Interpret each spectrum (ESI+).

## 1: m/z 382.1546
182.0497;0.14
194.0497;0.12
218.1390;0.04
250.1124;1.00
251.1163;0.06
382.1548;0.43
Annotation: Likely CSc1nc(NCC=C(C)C)c2ncn(C3OC(CO)C(O)C3O)c2n1 (C16H23N5O4S, [M+H]+). Confidence 0.74. tR 4.7 min.
Chance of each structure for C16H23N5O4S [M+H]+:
  CSc1nc(NCC=C(C)C)c2ncn(C3OC(CO)C(O)C3O)c2n1, p=0.74
  something else, p=0.26

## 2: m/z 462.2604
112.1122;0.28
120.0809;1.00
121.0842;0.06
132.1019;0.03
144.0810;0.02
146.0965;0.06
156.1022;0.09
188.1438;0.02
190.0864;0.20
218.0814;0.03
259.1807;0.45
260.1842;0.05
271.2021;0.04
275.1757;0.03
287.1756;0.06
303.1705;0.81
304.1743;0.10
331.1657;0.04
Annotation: Ion C24H36N3O6+, likely [M+H]+ of C24H35N3O6; structure open. Likely class: Carboxylic acids and derivatives. Confidence 0.87. tR 5.0 min.

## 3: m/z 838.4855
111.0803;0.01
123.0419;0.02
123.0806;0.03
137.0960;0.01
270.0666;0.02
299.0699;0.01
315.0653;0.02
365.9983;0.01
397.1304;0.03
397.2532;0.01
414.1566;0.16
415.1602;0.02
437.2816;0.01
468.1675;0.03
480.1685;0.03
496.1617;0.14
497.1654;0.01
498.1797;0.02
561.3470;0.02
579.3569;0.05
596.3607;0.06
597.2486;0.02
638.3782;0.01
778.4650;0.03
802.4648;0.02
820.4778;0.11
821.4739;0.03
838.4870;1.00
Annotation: Losses from the precursor: 2 H2O to 802.4648, C2H4O2 to 778.4650. Low-mass fragments fit 137.0960 C9H13O+, 123.0806 C8H11O+, 111.0803 C7H11O+. tR 7.3 min.

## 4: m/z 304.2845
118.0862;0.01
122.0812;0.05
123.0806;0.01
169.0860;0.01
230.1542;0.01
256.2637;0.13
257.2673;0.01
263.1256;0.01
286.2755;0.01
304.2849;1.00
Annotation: Tentatively N,N-bis(2-hydroxyethyl)tridecan-1-amine oxide, CCCCCCCCCCCCC[N+]([O-])(CCO)CCO or a related isomer (C17H37NO3, [M+H]+). Confidence 0.68. tR 6.1 min.
Chance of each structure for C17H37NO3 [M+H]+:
  N,N-bis(2-hydroxyethyl)tridecan-1-amine oxide, CCCCCCCCCCCCC[N+]([O-])(CCO)CCO, p=0.68
  something else, p=0.32

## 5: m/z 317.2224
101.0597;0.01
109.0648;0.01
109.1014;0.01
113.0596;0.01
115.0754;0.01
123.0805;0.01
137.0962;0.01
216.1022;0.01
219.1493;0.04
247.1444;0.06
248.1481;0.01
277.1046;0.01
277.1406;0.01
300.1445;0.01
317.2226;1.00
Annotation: Ion formula probably C19H29N2O2+. This scan alone may not settle the call. Confidence 0.77. tR 4.4 min.

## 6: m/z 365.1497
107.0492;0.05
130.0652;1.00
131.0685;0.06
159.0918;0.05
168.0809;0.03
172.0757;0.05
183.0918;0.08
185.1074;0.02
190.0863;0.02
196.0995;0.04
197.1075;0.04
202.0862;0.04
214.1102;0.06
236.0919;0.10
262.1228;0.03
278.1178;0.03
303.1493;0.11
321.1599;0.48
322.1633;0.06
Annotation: Peaks explained: 321.1599 C20H21N2O2+, 130.0652 C9H8N+. Ion formula probably C21H21N2O4+. Confidence 0.74. tR 4.6 min.

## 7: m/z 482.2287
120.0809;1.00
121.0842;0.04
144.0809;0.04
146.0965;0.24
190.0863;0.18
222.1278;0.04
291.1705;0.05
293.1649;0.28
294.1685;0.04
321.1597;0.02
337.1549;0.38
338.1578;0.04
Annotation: Ion C26H32N3O6+, likely [M+H]+ of C26H31N3O6; structure open. Confidence 0.87. tR 5.0 min.

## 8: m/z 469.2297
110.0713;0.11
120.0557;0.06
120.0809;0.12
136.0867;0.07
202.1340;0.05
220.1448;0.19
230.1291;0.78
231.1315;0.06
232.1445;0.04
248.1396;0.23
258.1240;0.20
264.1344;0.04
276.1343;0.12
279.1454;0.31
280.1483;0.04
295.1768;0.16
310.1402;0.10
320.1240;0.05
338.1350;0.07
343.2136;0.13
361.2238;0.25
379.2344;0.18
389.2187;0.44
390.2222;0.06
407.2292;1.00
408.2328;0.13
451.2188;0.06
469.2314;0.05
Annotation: Tentative formulas, best first: C21H33N4O8+, score 0.66. If right, neutral C21H32N4O8, [M+H]+. Low-mass fragments fit 136.0867 C7H10N3+, 120.0557 C6H6N3+, 110.0713 C5H8N3+. tR 4.0 min.

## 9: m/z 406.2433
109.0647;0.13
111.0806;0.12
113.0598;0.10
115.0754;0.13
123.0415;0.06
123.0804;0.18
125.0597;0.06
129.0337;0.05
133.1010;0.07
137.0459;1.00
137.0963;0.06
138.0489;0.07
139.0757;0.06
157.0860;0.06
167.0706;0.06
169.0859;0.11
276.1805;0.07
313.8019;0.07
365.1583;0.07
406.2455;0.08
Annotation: Low-mass fragments fit 139.0757 C8H11O2+, 137.0459 C5H5N4O+, 133.1010 C10H13+, 123.0804 C8H11O+, 115.0754 C6H11O2+, 113.0598 C6H9O2+, 111.0806 C7H11O+, 109.0647 C7H9O+. tR 6.4 min.

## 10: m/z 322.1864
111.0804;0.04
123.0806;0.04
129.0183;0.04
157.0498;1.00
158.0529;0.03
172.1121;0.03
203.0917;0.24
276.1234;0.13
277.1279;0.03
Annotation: Ion C14H28NO7+, likely [M+NH4]+ of C14H24O7; structure open. Confidence 0.88. tR 4.3 min.

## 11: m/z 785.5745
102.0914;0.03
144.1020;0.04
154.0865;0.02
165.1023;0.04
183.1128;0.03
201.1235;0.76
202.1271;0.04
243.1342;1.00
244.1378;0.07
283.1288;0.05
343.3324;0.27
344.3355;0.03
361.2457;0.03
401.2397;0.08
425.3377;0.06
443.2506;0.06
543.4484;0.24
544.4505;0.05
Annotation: Ion C40H77N6O9+, likely [M+H]+ of C40H76N6O9; structure open. Confidence 0.80. tR 7.3 min.

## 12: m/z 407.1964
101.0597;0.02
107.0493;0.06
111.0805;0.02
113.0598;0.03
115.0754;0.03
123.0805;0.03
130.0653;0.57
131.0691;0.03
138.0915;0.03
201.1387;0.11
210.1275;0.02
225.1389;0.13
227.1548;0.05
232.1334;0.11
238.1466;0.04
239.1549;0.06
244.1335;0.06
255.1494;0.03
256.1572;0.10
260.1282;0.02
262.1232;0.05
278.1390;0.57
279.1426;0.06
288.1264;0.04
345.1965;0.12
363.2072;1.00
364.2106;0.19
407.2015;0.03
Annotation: Main product ions: 363.2072 C23H27N2O2+, 278.1390 C15H20NO4+, 225.1389 C15H17N2+, 130.0653 C9H8N+. Ion C24H27N2O4+, likely [M+H]+ of C24H26N2O4; structure open. Confidence 0.84. tR 5.7 min.

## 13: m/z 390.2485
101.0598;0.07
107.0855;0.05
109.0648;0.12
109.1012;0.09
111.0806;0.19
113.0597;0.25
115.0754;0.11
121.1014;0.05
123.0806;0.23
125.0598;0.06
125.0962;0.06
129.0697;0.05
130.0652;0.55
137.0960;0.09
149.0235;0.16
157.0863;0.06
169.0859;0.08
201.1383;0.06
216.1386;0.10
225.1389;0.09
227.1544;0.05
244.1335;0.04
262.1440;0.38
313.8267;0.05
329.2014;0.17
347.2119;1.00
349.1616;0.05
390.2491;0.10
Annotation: Ion formula probably C19H36NO7+. This scan alone may not settle the call. Much of the strong signal is not assigned to this ion. tR 6.8 min.

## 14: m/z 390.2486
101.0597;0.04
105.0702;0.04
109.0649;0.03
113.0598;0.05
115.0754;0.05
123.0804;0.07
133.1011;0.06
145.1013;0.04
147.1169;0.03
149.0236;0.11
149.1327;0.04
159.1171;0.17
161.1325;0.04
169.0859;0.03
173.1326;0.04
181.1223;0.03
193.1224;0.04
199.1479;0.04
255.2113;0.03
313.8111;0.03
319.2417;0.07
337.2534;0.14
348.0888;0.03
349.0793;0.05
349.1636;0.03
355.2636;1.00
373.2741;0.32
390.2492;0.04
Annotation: Ion formula probably C19H36NO7+. This scan alone may not settle the call. Much of the strong signal is not assigned to this ion. tR 6.1 min.

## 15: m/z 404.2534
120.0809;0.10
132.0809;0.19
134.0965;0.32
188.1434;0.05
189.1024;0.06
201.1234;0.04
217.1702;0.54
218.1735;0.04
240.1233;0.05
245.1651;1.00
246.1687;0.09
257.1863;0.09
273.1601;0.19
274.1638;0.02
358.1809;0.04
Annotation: Ion C22H34N3O4+, likely [M+H]+ of C22H33N3O4; structure open. Confidence 0.88. tR 4.5 min.

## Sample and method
Source: Lysinibacillus sp. YR326
Acquired on: Q Exactive
Material: culture supernatant
Extract: methanol-water (1:1)
Strain: Lysinibacillus sp. YR326
Method: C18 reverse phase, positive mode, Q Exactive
Medium: R2A
Data set: Populus trees 153 microbial isolates
